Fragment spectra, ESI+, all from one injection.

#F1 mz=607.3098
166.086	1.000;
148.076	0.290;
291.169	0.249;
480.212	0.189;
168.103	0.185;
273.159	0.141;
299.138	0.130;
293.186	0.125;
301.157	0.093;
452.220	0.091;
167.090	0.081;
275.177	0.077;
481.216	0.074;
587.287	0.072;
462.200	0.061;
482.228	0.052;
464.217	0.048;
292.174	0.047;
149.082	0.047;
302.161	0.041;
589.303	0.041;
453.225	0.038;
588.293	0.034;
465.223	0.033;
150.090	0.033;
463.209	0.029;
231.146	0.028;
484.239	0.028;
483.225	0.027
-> Best ion formula, uncertain: C33H43N4O7+. Class: Tetrapyrroles and derivatives. Confidence 0.88. RT 4.7 min.
Fragment ions: 589.303 C33H41N4O6+ (loss of H2O) | 482.228 C26H32N3O6+ | 480.212 C26H30N3O6+ | 464.217 C26H30N3O5+ | 293.186 C16H25N2O3+ | 273.159 C16H21N2O2+ | 168.103 C9H14NO2+ | 166.086 C9H12NO2+ | 148.076 C9H10NO+

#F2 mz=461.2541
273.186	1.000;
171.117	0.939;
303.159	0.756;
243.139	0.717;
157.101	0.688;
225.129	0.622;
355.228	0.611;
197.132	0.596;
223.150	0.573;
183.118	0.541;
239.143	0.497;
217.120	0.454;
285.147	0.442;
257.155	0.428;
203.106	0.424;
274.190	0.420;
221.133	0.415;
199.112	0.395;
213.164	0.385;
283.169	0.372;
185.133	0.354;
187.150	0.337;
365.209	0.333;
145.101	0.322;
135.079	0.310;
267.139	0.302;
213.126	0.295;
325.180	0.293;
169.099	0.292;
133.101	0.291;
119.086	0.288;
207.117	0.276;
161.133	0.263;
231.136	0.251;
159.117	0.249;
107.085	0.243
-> C26H37O7+; most likely C26H36O7 as [M+H]+. No structure assigned. Confidence 0.72. RT 4.8 min.
Fragment ions: 325.180 C21H25O3+ | 303.159 C18H23O4+ | 283.169 C19H23O2+ | 273.186 C18H25O2+ | 267.139 C18H19O2+ | 243.139 C16H19O2+ | 239.143 C17H19O+ | 221.133 C17H17+ | 213.164 C16H21+ | 207.117 C16H15+ | 203.106 C13H15O2+ | 199.112 C14H15O+ | 197.132 C15H17+ | 185.133 C14H17+ | 183.118 C14H15+ | 171.117 C13H15+ | 161.133 C12H17+ | 159.117 C12H15+ | 157.101 C12H13+ | 145.101 C11H13+ | 133.101 C10H13+ | 119.086 C9H11+ | 107.085 C8H11+

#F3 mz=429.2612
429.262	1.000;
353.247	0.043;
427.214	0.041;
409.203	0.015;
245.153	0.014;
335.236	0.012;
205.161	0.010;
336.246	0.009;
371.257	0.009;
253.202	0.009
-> C24H38NaO5+; most likely C24H38O5 as [M+Na]+. No structure assigned. RT 4.8 min.

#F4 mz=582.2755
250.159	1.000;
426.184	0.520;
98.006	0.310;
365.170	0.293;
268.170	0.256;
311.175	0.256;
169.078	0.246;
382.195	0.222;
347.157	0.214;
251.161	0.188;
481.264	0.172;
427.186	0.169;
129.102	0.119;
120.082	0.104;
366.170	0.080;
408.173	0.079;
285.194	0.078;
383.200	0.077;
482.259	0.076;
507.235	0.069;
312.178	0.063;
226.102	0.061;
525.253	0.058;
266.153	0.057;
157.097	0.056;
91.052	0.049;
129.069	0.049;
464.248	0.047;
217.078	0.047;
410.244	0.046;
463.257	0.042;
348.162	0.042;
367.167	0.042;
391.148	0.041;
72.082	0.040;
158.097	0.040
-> Tentatively CNC(=O)NC(C(=O)NC(Cc1ccccc1)CC(O)C(Cc1ccccc1)NC(=O)OCc1cncs1)C(C)C (C30H39N5O5S, [M+H]+). Class: Carboxylic acids and derivatives. Confidence 0.65. RT 4.8 min.
Fragment ions: 525.253 C28H37N4O4S+ (loss of C2H3NO) | 482.259 C26H36N5O2S+ | 481.264 C27H37N4O2S+ | 426.184 C23H28N3O3S+ | 408.173 C23H26N3O2S+ | 391.148 C23H23N2O2S+ | 382.195 C22H28N3OS+ | 366.170 C22H24NO4+ | 365.170 C16H23N5O5+• | 347.157 C22H23N2S+ | 268.170 C18H22NO+ | 266.153 C10H24N3O3S+ | 157.097 C7H13N2O2+ | 129.102 C6H13N2O+ | 129.069 C10H9+ | 120.082 C8H10N+ | 98.006 C4H4NS+
Chance of each structure for C30H39N5O5S [M+H]+: CNC(=O)NC(C(=O)NC(Cc1ccccc1)CC(O)C(Cc1ccccc1)NC(=O)OCc1cncs1)C(C)C: 0.65 | none of these: 0.35

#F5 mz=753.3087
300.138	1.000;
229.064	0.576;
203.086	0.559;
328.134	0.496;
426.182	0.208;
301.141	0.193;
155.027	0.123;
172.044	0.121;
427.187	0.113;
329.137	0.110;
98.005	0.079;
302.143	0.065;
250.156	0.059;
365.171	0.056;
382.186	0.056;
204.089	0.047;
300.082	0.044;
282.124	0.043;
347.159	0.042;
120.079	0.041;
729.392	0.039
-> Tentatively CC(C)C(NC(=O)N(C)Cc1csc(C(C)(O)CO)n1)C(=O)NC(Cc1ccccc1)CC(O)C(Cc1ccccc1)NC(=O)OCc1cncs1 (C37H48N6O7S2, [M+H]+). Class: Carboxylic acids and derivatives. Confidence 0.63. RT 4.9 min.
Fragment ions: 300.082 C11H14N3O7+ | 282.124 C16H16N3O2+ | 172.044 C7H10NO2S+ | 155.027 C6H7N2OS+ | 98.005 C4H4NS+
Chance of each structure for C37H48N6O7S2 [M+H]+: CC(C)C(NC(=O)N(C)Cc1csc(C(C)(O)CO)n1)C(=O)NC(Cc1ccccc1)CC(O)C(Cc1ccccc1)NC(=O)OCc1cncs1: 0.63 | CC(C)C(NC(=O)N(C)Cc1csc(C(C)(C)OO)n1)C(=O)NC(Cc1ccccc1)CC(O)C(Cc1ccccc1)NC(=O)OCc1cncs1: 0.08 | none of these: 0.29

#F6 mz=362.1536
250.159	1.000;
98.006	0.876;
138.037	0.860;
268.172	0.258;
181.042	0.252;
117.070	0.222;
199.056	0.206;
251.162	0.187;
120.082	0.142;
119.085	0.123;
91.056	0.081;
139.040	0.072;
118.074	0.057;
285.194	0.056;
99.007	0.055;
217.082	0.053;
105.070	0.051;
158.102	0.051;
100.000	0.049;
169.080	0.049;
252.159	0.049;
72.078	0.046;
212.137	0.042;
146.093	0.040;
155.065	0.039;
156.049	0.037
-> By mass alone: 117.070 C9H9+, 105.070 C8H9+. Formula: undetermined. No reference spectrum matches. RT 5.0 min.

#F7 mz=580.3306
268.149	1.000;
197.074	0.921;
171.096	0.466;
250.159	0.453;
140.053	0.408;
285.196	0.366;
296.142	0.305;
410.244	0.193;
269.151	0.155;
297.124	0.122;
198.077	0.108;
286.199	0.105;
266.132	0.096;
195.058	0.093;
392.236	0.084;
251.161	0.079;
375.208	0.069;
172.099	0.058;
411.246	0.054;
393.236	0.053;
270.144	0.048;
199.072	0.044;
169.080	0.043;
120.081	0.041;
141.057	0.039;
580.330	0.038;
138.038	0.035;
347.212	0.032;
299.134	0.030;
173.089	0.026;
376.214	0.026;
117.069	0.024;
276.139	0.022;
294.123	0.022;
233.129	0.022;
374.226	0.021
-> Tentatively CC(C)c1nc(CN(C)C(=O)NC(C(=O)NC(Cc2ccccc2)CC(O)C(N)Cc2ccccc2)C(C)C)cs1 or a related isomer (C32H45N5O3S, [M+H]+). Class: Carboxylic acids and derivatives. Confidence 0.52. RT 5.0 min.
Fragment ions: 580.330 C32H46N5O3S+ (precursor) | 410.244 C24H32N3O3+ | 393.236 C25H33N2S+ | 392.236 C21H34N3O2S+ | 297.124 C17H17N2O3+ | 296.142 C14H22N3O2S+ | 285.196 C18H25N2O+ | 266.132 C13H20N3OS+ | 197.074 C9H13N2OS+ | 195.058 C9H11N2OS+ | 171.096 C8H15N2S+ | 169.080 C8H13N2S+ | 140.053 C7H10NS+ | 120.081 C8H10N+
Chance of each structure for C32H45N5O3S [M+H]+: CC(C)c1nc(CN(C)C(=O)NC(C(=O)NC(Cc2ccccc2)CC(O)C(N)Cc2ccccc2)C(C)C)cs1: 0.48 | none of these: 0.52

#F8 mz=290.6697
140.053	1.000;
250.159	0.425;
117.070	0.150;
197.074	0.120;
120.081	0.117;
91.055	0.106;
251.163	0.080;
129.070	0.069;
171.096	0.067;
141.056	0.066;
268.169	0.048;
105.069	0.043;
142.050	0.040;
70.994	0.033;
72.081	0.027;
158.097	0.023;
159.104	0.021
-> Formula: undetermined. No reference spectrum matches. RT 5.0 min.

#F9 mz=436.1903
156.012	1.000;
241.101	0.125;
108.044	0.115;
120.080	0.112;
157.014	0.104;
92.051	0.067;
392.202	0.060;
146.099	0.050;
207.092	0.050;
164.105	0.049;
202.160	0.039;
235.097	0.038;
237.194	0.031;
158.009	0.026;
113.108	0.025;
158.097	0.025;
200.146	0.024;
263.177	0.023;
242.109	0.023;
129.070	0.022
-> [M+H]+ of C21H29N3O5S, probably CC(C)CN(CC(O)C(Cc1ccccc1)NC(=O)O)S(=O)(=O)c1ccc(N)cc1. Class: Benzene and substituted derivatives. Confidence 0.74. RT 5.1 min.
Fragment ions: 207.092 C14H11N2+ | 156.012 C6H6NO2S+ | 146.099 C7H16NS+ | 120.080 C8H10N+ | 108.044 C6H6NO+
Chance of each structure for C21H29N3O5S [M+H]+: CC(C)CN(CC(O)C(Cc1ccccc1)NC(=O)O)S(=O)(=O)c1ccc(N)cc1: 0.74 | none of these: 0.26

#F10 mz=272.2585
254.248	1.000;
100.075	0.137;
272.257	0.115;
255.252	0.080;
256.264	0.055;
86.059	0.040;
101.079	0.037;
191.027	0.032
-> C16H34NO2+; most likely C16H33NO2 as [M+H]+. No structure assigned. Confidence 0.81. RT 5.2 min.
Fragment ions: 272.257 C16H34NO2+ (precursor) | 254.248 C16H32NO+ (loss of H2O) | 100.075 C5H10NO+
Chance of each structure for C16H33NO2 [M+H]+: CCCCCCCCCCCCN1CCOC(O)C1 (in silico): 0.11 | none of these: 0.89

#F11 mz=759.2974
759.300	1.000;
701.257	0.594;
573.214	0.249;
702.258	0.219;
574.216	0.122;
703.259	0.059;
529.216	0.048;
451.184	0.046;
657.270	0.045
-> Best ion formula, uncertain: C37H48N6NaO6S2+. RT 5.3 min.

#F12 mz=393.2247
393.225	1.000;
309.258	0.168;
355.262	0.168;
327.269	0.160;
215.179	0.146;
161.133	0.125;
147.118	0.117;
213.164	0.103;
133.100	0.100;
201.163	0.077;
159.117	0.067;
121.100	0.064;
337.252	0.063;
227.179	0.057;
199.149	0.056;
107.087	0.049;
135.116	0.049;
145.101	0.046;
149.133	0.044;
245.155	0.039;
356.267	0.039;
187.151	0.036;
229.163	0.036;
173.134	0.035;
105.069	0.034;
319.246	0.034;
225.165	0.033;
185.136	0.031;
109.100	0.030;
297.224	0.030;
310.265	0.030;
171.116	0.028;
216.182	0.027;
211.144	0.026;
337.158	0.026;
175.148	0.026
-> By mass alone: 161.133 C12H17+, 159.117 C12H15+. Formula: undetermined. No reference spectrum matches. RT 5.4 min.

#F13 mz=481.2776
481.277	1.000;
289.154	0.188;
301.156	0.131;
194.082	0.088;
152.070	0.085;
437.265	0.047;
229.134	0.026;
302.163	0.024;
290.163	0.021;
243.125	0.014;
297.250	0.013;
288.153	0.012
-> Ion formula C24H42NaO8+; adduct and structure open. Another ion of the same compound would help confirm this. RT 5.5 min.

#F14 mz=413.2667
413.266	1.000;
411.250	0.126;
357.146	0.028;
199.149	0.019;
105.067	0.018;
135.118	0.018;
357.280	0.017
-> C24H38NaO4+; most likely C24H38O4 as [M+Na]+. No structure assigned. RT 5.6 min.

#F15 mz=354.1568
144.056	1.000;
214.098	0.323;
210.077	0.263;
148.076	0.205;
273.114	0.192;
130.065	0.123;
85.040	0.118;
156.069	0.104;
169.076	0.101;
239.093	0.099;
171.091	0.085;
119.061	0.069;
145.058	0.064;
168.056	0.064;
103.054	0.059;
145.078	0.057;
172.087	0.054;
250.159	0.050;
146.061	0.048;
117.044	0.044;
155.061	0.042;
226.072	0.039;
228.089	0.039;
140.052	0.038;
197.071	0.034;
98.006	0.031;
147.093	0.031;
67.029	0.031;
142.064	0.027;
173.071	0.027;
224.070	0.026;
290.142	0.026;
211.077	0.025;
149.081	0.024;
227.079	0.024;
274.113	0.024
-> By mass alone: 172.087 C10H10N3+, 168.056 C10H6N3+, 144.056 C8H6N3+, 130.065 C9H8N+, 119.061 C7H7N2+, 103.054 C8H7+, 85.040 C3H5N2O+. Formula: undetermined. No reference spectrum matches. RT 5.6 min.

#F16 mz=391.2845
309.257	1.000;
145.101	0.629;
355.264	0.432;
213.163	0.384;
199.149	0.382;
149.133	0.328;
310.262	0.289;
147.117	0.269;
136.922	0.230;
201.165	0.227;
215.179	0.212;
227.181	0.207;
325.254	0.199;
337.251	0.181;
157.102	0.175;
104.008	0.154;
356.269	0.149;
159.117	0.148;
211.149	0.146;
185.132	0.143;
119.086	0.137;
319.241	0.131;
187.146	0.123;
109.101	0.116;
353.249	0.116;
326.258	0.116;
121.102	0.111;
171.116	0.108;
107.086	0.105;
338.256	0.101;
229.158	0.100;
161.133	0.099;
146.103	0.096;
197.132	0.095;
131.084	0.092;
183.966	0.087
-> Tentatively 12-Ketolithocholic acid, CC(CCC(=O)O)C1CCC2C3CCC4CC(O)CCC4(C)C3CC(=O)C12C (C24H38O4, [M+H]+). Class: Steroids and steroid derivatives. Confidence 0.62. RT 5.6 min.
Fragment ions: 355.264 C24H35O2+ (loss of 2 H2O) | 309.257 C23H33+ (loss of CH6O4) | 229.158 C16H21O+ | 215.179 C16H23+ | 213.163 C16H21+ | 199.149 C15H19+ | 197.132 C15H17+ | 185.132 C14H17+ | 161.133 C12H17+ | 159.117 C12H15+ | 157.102 C12H13+ | 149.133 C11H17+ | 147.117 C11H15+ | 145.101 C11H13+ | 119.086 C9H11+ | 109.101 C8H13+ | 107.086 C8H11+
Chance of each structure for C24H38O4 [M+H]+: 12-Ketolithocholic acid, CC(CCC(=O)O)C1CCC2C3CCC4CC(O)CCC4(C)C3CC(=O)C12C: 0.62 | 3beta-Hydroxy-11-oxo-5beta-cholan-24-oic Acid, CC(CCC(=O)O)C1CCC2C3CCC4CC(O)CCC4(C)C3C(=O)CC12C: 0.04 | 7beta-Hydroxy-12-oxo-5beta-cholan-24-oic Acid, CC(CCC(=O)O)C1CCC2C3C(O)CC4CCCCC4(C)C3CC(=O)C12C: 0.04 | 3a,7k-chenodeoxy-cholic-acid, CC(CCC(=O)O)C1CCC2C3C(=O)CC4CC(O)CCC4(C)C3CCC12C: 0.03 | none of these: 0.27

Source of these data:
Sample origin: Homo sapiens
MS platform: maXis
Preparation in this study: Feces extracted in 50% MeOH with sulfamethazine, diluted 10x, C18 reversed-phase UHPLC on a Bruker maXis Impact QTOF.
Material: feces
Method: C18 RP-UHPLC, Bruker maXis Impact
Extract: 50% methanol
Treatment: with buffer
Clinical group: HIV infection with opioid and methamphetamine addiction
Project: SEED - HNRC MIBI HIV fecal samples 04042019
Keywords: CMI, SEED, HIV, fecal, Human
